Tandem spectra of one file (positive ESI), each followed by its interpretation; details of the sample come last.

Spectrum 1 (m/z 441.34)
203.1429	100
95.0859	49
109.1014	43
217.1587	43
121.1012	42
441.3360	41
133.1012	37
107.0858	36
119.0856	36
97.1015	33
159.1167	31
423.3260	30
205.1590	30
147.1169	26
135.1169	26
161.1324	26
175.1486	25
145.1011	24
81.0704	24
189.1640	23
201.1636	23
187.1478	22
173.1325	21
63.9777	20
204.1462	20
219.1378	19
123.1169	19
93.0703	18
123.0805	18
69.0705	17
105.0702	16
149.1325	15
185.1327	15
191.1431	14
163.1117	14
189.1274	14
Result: By mass alone: 173.1325 C13H17+, 161.1324 C12H17+, 149.1325 C11H17+, 119.0856 C9H11+, 109.1014 C8H13+, 107.0858 C8H11+, 105.0702 C8H9+, 97.1015 C7H13+, 95.0859 C7H11+, 93.0703 C7H9+, 81.0704 C6H9+, 69.0705 C5H9+. No formula scored well. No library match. Retention 342 s.

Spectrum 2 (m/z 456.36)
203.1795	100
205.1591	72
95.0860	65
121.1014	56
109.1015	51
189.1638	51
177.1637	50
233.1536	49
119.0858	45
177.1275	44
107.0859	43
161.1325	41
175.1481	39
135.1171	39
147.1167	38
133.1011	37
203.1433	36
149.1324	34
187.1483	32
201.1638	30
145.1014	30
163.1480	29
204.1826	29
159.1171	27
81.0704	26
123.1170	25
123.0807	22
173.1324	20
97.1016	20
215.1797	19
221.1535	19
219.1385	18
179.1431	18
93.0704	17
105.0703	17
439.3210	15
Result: By mass alone: 173.1324 C13H17+, 163.1480 C12H19+, 161.1325 C12H17+, 149.1324 C11H17+, 119.0858 C9H11+, 109.1015 C8H13+, 107.0859 C8H11+, 105.0703 C8H9+, 97.1016 C7H13+, 95.0860 C7H11+, 93.0704 C7H9+, 81.0704 C6H9+. No formula scored well. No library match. Retention 343 s.

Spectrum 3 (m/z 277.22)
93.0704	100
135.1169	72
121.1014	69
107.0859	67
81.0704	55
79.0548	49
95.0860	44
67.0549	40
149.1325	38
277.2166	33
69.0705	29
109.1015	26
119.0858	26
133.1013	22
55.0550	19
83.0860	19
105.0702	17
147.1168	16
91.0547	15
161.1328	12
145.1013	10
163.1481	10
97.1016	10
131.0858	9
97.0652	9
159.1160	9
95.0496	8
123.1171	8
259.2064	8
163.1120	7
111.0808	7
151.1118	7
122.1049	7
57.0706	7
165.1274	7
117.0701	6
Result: By mass alone: 69.0705 C5H9+, 67.0549 C5H7+, 57.0706 C4H9+, 55.0550 C4H7+. No formula scored well. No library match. Retention 344 s.

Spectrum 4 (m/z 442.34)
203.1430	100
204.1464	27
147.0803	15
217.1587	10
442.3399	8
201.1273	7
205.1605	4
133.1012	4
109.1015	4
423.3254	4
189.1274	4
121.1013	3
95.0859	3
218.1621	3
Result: Likely formula C29H44O3 ([M+H]+, ion C29H45O3+). Likely class: Prenol lipids. The selected precursor is its M+1 isotope peak. Estimated probability 0.83. Retention 344 s.

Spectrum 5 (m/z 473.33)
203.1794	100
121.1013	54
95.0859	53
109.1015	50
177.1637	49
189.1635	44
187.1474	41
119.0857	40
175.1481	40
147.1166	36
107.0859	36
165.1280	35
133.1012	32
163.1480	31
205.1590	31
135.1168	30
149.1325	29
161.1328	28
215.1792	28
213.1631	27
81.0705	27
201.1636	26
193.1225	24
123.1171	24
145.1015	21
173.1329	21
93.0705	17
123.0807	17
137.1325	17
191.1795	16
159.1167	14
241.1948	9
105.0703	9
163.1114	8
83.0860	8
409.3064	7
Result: By mass alone: 173.1329 C13H17+, 165.1280 C11H17O+, 163.1480 C12H19+, 161.1328 C12H17+, 149.1325 C11H17+, 137.1325 C10H17+, 123.0807 C8H11O+, 119.0857 C9H11+, 109.1015 C8H13+, 107.0859 C8H11+, 105.0703 C8H9+, 95.0859 C7H11+, 93.0705 C7H9+, 83.0860 C6H11+, 81.0705 C6H9+. No formula scored well. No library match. Retention 344 s.

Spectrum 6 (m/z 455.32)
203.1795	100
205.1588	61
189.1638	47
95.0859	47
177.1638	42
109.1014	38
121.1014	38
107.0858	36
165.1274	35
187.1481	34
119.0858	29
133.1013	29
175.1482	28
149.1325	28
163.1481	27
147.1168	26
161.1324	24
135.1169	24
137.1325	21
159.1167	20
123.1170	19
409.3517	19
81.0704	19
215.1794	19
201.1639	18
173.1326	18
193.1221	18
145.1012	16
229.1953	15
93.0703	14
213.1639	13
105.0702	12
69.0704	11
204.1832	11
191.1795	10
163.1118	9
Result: By mass alone: 173.1326 C13H17+, 163.1481 C12H19+, 161.1324 C12H17+, 149.1325 C11H17+, 137.1325 C10H17+, 119.0858 C9H11+, 109.1014 C8H13+, 107.0858 C8H11+, 105.0702 C8H9+, 95.0859 C7H11+, 93.0703 C7H9+, 81.0704 C6H9+, 69.0704 C5H9+. No formula scored well. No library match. Retention 345 s.

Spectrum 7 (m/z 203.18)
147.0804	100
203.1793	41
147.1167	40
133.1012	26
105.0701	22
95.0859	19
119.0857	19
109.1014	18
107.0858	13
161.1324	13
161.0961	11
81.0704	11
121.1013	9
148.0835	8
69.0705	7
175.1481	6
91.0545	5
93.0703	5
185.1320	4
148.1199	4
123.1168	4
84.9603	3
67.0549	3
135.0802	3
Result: By mass alone: 161.1324 C12H17+, 119.0857 C9H11+, 109.1014 C8H13+, 107.0858 C8H11+, 105.0701 C8H9+, 95.0859 C7H11+, 91.0545 C7H7+, 81.0704 C6H9+, 69.0705 C5H9+. No formula scored well. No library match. Retention 345 s.

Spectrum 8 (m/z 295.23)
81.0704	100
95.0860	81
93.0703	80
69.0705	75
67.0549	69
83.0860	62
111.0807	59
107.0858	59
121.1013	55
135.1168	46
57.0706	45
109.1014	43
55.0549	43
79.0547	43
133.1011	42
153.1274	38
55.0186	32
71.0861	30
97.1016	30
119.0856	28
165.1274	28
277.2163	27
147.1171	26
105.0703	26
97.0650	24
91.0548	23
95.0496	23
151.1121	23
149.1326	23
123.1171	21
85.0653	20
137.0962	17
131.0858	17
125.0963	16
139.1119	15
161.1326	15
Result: By mass alone: 95.0860 C7H11+, 95.0496 C6H7O+, 93.0703 C7H9+, 91.0548 C7H7+, 85.0653 C5H9O+, 83.0860 C6H11+, 81.0704 C6H9+, 79.0547 C6H7+, 71.0861 C5H11+, 69.0705 C5H9+, 67.0549 C5H7+, 57.0706 C4H9+, 55.0549 C4H7+, 55.0186 C3H3O+. Possible markers: 91.0548 (benzyl or tropylium). No formula scored well. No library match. Retention 345 s.

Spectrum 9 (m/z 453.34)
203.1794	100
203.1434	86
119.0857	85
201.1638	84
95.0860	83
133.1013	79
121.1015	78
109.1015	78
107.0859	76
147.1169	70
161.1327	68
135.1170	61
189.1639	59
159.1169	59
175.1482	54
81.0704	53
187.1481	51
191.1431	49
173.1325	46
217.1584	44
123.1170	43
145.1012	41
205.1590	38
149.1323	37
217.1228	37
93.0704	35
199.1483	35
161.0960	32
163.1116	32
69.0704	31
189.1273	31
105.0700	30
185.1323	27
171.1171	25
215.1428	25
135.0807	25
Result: By mass alone: 173.1325 C13H17+, 171.1171 C13H15+, 161.1327 C12H17+, 149.1323 C11H17+, 119.0857 C9H11+, 109.1015 C8H13+, 107.0859 C8H11+, 105.0700 C8H9+, 95.0860 C7H11+, 93.0704 C7H9+, 81.0704 C6H9+, 69.0704 C5H9+. No formula scored well. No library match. Retention 347 s.

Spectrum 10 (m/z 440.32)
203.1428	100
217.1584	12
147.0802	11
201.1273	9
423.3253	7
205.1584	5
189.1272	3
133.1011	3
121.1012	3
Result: No formula scored well. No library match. Retention 347 s.

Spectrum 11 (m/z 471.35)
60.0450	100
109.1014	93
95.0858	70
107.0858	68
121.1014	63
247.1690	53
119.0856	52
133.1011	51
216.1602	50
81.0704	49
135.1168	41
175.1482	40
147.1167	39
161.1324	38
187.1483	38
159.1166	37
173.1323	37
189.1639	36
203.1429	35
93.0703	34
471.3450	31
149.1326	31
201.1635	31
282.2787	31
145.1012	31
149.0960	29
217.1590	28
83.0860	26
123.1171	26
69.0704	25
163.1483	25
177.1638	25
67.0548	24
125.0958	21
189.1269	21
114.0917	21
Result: By mass alone: 173.1323 C13H17+, 163.1483 C12H19+, 161.1324 C12H17+, 149.1326 C11H17+, 119.0856 C9H11+, 114.0917 C6H12NO+, 109.1014 C8H13+, 107.0858 C8H11+, 95.0858 C7H11+, 93.0703 C7H9+, 83.0860 C6H11+, 81.0704 C6H9+, 69.0704 C5H9+, 67.0548 C5H7+, 60.0450 C2H6NO+. No formula scored well. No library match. Retention 348 s.

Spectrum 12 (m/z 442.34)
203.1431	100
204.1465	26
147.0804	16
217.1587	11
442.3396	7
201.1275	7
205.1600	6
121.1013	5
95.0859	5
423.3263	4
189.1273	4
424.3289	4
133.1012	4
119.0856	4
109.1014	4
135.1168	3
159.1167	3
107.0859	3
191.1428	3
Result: Likely formula C29H44O3 ([M+H]+, ion C29H45O3+). Likely class: Prenol lipids. The selected precursor is its M+1 isotope peak. Estimated probability 0.83. Retention 348 s.

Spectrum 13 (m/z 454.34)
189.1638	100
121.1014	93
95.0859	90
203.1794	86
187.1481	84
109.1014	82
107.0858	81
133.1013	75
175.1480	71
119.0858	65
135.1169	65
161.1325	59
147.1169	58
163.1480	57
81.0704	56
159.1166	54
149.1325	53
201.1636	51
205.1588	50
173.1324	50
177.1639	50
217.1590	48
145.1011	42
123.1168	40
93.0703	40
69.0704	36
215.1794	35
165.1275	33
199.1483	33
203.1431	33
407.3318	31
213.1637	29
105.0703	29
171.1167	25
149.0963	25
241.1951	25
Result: The ion is C30H45O3+. The selected precursor is its M+1 isotope peak. Estimated probability 0.94. Retention 349 s.

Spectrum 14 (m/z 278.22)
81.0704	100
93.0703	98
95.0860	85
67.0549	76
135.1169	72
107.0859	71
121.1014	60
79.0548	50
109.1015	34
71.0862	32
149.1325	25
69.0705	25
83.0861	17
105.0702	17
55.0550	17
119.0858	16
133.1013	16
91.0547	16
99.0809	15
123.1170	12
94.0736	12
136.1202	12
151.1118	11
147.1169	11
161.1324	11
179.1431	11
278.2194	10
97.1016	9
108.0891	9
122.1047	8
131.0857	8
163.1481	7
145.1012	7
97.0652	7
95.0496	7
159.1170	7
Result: The ion is C18H29O2+. The selected precursor is its M+1 isotope peak. Estimated probability 0.91. Retention 350 s.

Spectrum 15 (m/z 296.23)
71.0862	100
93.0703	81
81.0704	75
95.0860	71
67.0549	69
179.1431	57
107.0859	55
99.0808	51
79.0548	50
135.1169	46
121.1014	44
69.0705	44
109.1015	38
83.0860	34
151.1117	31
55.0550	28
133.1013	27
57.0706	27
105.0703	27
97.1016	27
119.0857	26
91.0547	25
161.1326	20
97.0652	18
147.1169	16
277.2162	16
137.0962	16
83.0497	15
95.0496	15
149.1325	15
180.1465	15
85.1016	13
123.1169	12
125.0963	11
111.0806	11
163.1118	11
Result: The ion is C18H31O3+. The selected precursor is its M+1 isotope peak. Estimated probability 0.98. Retention 350 s.

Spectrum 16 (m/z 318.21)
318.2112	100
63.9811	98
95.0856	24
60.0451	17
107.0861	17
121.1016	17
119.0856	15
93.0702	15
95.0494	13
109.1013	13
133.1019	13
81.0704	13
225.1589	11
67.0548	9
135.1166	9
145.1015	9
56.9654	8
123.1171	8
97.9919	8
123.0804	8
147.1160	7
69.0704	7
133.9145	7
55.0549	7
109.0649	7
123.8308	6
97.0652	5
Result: By mass alone: 109.1013 C8H13+, 107.0861 C8H11+, 97.0652 C6H9O+, 95.0856 C7H11+, 95.0494 C6H7O+, 93.0702 C7H9+, 81.0704 C6H9+, 69.0704 C5H9+, 67.0548 C5H7+, 60.0451 C2H6NO+, 55.0549 C4H7+. No formula scored well. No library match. Retention 350 s.

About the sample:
Organism: Euphorbiaceae
Mass spectrometer: Q-Exactive Plus
Preparation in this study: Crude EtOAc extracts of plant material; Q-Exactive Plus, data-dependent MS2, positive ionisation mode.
Extract: ethyl acetate
Material: plant crude extract
Setting: New Caledonia
Method: Q-Exactive Plus, ddMS2, positive mode
Dataset: New Caledonian Euphorbiaceae part1
MassIVE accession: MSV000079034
